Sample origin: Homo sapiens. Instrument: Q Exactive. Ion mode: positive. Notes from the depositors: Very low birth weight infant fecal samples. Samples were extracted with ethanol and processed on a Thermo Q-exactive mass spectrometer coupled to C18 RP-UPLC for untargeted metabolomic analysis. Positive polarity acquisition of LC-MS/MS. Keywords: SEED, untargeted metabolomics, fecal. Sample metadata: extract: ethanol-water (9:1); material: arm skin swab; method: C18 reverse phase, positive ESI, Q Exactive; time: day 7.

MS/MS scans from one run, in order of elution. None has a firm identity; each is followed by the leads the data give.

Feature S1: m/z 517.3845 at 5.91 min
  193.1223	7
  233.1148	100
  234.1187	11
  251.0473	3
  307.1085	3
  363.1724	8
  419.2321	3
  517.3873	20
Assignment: C30H54NaO5+; most likely C30H54O5 as [M+Na]+. No structure assigned. Another ion of the same compound would help confirm this.
Assigned peaks: 193.1223 C12H17O2+; 233.1148 C12H18NaO3+; 517.3873 C30H54NaO5+ precursor

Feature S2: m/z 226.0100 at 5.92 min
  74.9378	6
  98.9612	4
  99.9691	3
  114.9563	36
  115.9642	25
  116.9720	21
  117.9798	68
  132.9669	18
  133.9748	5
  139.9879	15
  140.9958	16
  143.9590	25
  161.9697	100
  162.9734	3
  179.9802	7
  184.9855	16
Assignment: Likely inorganic or metal-containing ion.

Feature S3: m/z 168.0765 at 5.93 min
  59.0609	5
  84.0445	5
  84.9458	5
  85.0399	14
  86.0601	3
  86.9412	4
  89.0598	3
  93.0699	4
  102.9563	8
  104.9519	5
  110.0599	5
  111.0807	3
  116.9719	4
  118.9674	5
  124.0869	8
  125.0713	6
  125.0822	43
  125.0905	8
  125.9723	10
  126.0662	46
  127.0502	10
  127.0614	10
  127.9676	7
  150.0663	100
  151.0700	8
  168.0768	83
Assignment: C7H10N3O2+; most likely C7H9N3O2 as [M+H]+. No structure assigned.
Assigned peaks: 59.0609 C2H7N2+; 84.0445 C4H6NO+ loss of C3H4N2O; 85.0399 C3H5N2O+ loss of C4H5NO; 110.0599 C6H8NO+ loss of CH2N2O; 124.0869 C6H10N3+ loss of CO2; 125.0713 C6H9N2O+ loss of HNCO; 126.0662 C5H8N3O+ loss of C2H2O; 127.0502 C5H7N2O2+ loss of C2H3N; 150.0663 C7H8N3O+ loss of H2O; 168.0768 C7H10N3O2+ precursor

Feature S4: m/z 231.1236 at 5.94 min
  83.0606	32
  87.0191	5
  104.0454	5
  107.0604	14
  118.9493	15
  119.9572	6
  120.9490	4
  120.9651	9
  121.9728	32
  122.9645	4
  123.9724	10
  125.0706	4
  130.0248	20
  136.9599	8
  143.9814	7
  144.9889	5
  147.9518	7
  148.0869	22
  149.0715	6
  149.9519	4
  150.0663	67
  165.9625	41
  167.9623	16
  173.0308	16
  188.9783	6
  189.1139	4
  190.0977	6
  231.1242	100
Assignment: Ion formula C12H15N4O+; adduct and structure open. A better scan would help confirm this.

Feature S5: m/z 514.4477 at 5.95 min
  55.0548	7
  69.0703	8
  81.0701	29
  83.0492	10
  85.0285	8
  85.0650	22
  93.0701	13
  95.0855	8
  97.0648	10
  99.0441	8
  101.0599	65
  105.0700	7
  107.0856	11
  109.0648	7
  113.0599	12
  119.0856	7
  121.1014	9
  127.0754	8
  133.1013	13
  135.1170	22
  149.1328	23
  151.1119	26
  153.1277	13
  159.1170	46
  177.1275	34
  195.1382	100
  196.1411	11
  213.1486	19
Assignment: Formula candidates: C30H60NO5+ (score 0.82, explains 97%). Assuming C30H60NO5+: main product ions: 213.1486 C12H21O3+, 195.1382 C12H19O2+, 177.1275 C12H17O+, 159.1170 C12H15+, 153.1277 C10H17O+, 151.1119 C10H15O+, 149.1328 C11H17+, 135.1170 C10H15+, 133.1013 C10H13+, 127.0754 C7H11O2+, 119.0856 C9H11+, 113.0599 C6H9O2+, 109.0648 C7H9O+, 107.0856 C8H11+, 105.0700 C8H9+, 101.0599 C5H9O2+, 99.0441 C5H7O2+, 97.0648 C6H9O+, 95.0855 C7H11+, 93.0701 C7H9+, 85.0650 C5H9O+, 85.0285 C4H5O2+, 83.0492 C5H7O+, 81.0701 C6H9+, 69.0703 C5H9+, 55.0548 C4H7+.

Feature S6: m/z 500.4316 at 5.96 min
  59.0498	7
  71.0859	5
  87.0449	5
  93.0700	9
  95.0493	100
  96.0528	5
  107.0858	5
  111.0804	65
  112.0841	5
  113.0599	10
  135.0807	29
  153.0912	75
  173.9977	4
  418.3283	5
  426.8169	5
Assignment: Formula candidates: C29H58NO5+ (score 0.90, explains 81%). Assuming C29H58NO5+: fragment formulas: 153.0912 C9H13O2+, 135.0807 C9H11O+, 113.0599 C6H9O2+, 111.0804 C7H11O+, 107.0858 C8H11+, 95.0493 C6H7O+, 93.0700 C7H9+, 87.0449 C4H7O2+, 71.0859 C5H11+, 59.0498 C3H7O+.

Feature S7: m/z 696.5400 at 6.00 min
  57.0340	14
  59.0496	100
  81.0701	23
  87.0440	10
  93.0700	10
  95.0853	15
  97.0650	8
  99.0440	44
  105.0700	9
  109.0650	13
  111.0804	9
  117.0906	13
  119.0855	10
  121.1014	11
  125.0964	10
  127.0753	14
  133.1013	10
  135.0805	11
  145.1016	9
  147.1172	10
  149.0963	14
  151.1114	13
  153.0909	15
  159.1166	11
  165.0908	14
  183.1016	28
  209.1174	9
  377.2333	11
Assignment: Ion formula probably C40H74NO8+. Likely class: Sphingolipids. A better scan would help confirm this.
Assigned peaks: 57.0340 C3H5O+; 59.0496 C3H7O+; 81.0701 C6H9+; 87.0440 C4H7O2+; 93.0700 C7H9+; 95.0853 C7H11+; 97.0650 C6H9O+; 99.0440 C5H7O2+; 105.0700 C8H9+; 109.0650 C7H9O+; 111.0804 C7H11O+; 117.0906 C6H13O2+; 119.0855 C9H11+; 127.0753 C7H11O2+; 133.1013 C10H13+; 135.0805 C9H11O+; 145.1016 C11H13+; 147.1172 C11H15+; 149.0963 C10H13O+; 151.1114 C10H15O+; 153.0909 C9H13O2+; 159.1166 C12H15+; 165.0908 C10H13O2+; 183.1016 C10H15O3+; 209.1174 C12H17O3+; 377.2333 C22H33O5+

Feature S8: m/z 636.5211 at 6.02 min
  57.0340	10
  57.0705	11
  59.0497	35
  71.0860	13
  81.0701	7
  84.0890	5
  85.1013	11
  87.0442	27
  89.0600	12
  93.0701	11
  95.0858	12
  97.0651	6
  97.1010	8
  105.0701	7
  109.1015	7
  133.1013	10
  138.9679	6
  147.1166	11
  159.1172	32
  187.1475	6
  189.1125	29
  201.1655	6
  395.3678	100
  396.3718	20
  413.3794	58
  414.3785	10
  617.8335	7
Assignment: Ion formula probably C38H70NO6+.
Assigned peaks: 57.0340 C3H5O+; 57.0705 C4H9+; 59.0497 C3H7O+; 71.0860 C5H11+; 81.0701 C6H9+; 85.1013 C6H13+; 87.0442 C4H7O2+; 93.0701 C7H9+; 95.0858 C7H11+; 97.0651 C6H9O+; 97.1010 C7H13+; 105.0701 C8H9+; 109.1015 C8H13+; 133.1013 C10H13+; 147.1166 C11H15+; 159.1172 C12H15+; 187.1475 C14H19+; 189.1125 C9H17O4+; 413.3794 C29H49O+

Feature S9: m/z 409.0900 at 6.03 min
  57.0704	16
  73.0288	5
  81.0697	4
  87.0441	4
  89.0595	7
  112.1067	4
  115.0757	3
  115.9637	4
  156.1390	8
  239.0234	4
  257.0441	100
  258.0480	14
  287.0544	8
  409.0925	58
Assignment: Small ions: 156.1390 C9H18NO+, 89.0595 C4H9O2+, 73.0288 C3H5O2+, 57.0704 C4H9+.

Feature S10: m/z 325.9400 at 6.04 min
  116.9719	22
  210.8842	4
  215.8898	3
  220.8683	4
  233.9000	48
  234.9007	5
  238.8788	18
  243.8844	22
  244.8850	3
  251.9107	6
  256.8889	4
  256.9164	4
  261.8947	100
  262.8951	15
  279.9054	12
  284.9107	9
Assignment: Likely inorganic or metal-containing ion.

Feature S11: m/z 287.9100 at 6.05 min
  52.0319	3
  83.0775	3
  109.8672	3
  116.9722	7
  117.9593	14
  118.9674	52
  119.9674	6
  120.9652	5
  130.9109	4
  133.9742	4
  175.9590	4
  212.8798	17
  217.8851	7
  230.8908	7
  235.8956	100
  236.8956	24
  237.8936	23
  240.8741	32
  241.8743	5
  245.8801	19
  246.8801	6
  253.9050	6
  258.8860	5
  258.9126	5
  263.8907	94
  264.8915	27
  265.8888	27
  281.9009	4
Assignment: Likely inorganic or metal-containing ion.

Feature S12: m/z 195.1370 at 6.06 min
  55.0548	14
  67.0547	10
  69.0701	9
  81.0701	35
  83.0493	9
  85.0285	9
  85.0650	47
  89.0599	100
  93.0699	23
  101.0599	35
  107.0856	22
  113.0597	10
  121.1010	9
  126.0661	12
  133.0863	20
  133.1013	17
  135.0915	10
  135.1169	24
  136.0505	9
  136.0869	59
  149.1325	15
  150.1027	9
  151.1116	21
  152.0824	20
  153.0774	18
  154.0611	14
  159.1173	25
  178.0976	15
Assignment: C12H19O2+; most likely C12H18O2 as [M+H]+. No structure assigned.
Assigned peaks: 55.0548 C4H7+; 67.0547 C5H7+; 69.0701 C5H9+; 81.0701 C6H9+; 83.0493 C5H7O+; 85.0285 C4H5O2+; 85.0650 C5H9O+; 93.0699 C7H9+; 101.0599 C5H9O2+ loss of C7H10; 107.0856 C8H11+ loss of C4H8O2; 113.0597 C6H9O2+ loss of C6H10; 133.1013 C10H13+ loss of C2H6O2; 135.1169 C10H15+ loss of C2H4O2; 149.1325 C11H17+ loss of CH2O2; 151.1116 C10H15O+ loss of C2H4O; 152.0824 C9H12O2+•; 159.1173 C12H15+ loss of 2 H2O

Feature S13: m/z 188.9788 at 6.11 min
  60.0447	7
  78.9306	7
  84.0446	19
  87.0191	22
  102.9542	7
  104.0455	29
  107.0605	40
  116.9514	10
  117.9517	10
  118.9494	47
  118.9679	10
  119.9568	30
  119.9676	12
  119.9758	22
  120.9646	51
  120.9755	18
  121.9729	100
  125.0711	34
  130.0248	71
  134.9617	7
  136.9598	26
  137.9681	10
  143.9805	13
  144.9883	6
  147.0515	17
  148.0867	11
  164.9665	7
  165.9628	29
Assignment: No annotation.

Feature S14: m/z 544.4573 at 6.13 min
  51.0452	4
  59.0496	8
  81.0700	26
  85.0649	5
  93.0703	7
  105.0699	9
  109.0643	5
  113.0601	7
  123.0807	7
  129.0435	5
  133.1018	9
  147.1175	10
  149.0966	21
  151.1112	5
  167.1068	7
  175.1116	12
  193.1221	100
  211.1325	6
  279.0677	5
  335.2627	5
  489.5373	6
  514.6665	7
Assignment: C31H62NO6+; most likely C31H58O6 as [M+NH4]+. No structure assigned.
Assigned peaks: 59.0496 C3H7O+; 81.0700 C6H9+; 85.0649 C5H9O+; 93.0703 C7H9+; 105.0699 C8H9+; 109.0643 C7H9O+; 113.0601 C6H9O2+; 133.1018 C10H13+; 147.1175 C11H15+; 149.0966 C10H13O+; 151.1112 C10H15O+; 167.1068 C10H15O2+; 175.1116 C12H15O+; 193.1221 C12H17O2+; 211.1325 C12H19O3+

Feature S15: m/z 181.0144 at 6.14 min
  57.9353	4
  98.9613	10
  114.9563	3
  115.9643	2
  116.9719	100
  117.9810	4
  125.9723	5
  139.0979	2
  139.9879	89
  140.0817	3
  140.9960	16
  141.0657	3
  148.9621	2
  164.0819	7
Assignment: Likely inorganic or metal-containing ion.

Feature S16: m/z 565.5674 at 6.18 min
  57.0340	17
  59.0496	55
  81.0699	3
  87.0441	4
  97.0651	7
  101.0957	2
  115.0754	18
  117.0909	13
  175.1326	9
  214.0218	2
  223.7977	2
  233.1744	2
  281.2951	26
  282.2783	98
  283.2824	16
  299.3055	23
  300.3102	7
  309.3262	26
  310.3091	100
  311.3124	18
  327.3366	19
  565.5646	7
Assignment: [M+H]+ of C36H72N2O2; probably N-[2-(hexadecanoylamino)ethyl]octadecanamide, CCCCCCCCCCCCCCCCCC(=O)NCCNC(=O)CCCCCCCCCCCCCCC or a near isomer. Likely class: Fatty Acyls.
Assigned peaks: 57.0340 C3H5O+; 59.0496 C3H7O+; 87.0441 C4H7O2+; 97.0651 C6H9O+; 115.0754 C6H11O2+; 117.0909 C6H13O2+; 281.2951 C18H37N2+; 282.2783 C18H36NO+; 299.3055 C18H39N2O+; 309.3262 C20H41N2+; 310.3091 C20H40NO+; 327.3366 C20H43N2O+; 565.5646 C36H73N2O2+ precursor
Ranked candidates for C36H72N2O2 [M+H]+: N-[2-(hexadecanoylamino)ethyl]octadecanamide, CCCCCCCCCCCCCCCCCC(=O)NCCNC(=O)CCCCCCCCCCCCCCC, p=0.78; something else, p=0.22

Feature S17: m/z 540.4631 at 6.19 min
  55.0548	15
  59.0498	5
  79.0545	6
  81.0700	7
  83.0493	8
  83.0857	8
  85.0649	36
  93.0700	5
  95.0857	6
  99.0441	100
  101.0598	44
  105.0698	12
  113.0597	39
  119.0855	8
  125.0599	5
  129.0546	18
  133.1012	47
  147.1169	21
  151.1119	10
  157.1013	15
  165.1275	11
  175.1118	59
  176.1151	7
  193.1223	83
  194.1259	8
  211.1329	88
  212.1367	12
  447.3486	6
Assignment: Ion formula probably C32H62NO5+.
Assigned peaks: 55.0548 C4H7+; 59.0498 C3H7O+; 79.0545 C6H7+; 81.0700 C6H9+; 83.0493 C5H7O+; 83.0857 C6H11+; 85.0649 C5H9O+; 93.0700 C7H9+; 95.0857 C7H11+; 99.0441 C5H7O2+; 101.0598 C5H9O2+; 105.0698 C8H9+; 113.0597 C6H9O2+; 119.0855 C9H11+; 125.0599 C7H9O2+; 129.0546 C6H9O3+; 133.1012 C10H13+; 147.1169 C11H15+; 151.1119 C10H15O+; 157.1013 C12H13+; 165.1275 C11H17O+; 175.1118 C12H15O+; 193.1223 C12H17O2+; 211.1329 C12H19O3+

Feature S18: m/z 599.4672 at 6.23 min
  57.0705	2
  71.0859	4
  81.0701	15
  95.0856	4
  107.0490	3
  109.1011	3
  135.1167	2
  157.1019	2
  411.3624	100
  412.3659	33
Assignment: C38H63O5+; most likely C38H62O5 as [M+H]+. No structure assigned. Likely class: Steroids and steroid derivatives.
Assigned peaks: 81.0701 C6H9+; 95.0856 C7H11+; 411.3624 C29H47O+
Ranked candidates for C38H62O5 [M+H]+: CCC(CCC(C)C1CCC2C3C(=O)C=C4CC(OC(=O)CCCCCCCC(=O)O)CCC4(C)C3CCC12C)C(C)C (in silico), p=0.13; CCCCCCCCCCCCC=CC12C(=O)OC3(C)OC4(C)OC(=O)C(=CC1CCCCCCCCCCCC)C4C32, p=0.06; something else, p=0.81

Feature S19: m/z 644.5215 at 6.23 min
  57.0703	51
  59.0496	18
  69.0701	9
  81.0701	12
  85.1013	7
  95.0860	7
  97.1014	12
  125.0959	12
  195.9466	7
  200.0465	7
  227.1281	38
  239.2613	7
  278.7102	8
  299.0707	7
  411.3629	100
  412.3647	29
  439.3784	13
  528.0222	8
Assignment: Formula candidates: C40H70NO5+ (score 0.13, explains 81%). Small ions: 97.1014 C7H13+, 95.0860 C7H11+, 85.1013 C6H13+, 81.0701 C6H9+, 69.0701 C5H9+, 59.0496 C3H7O+, 57.0703 C4H9+.
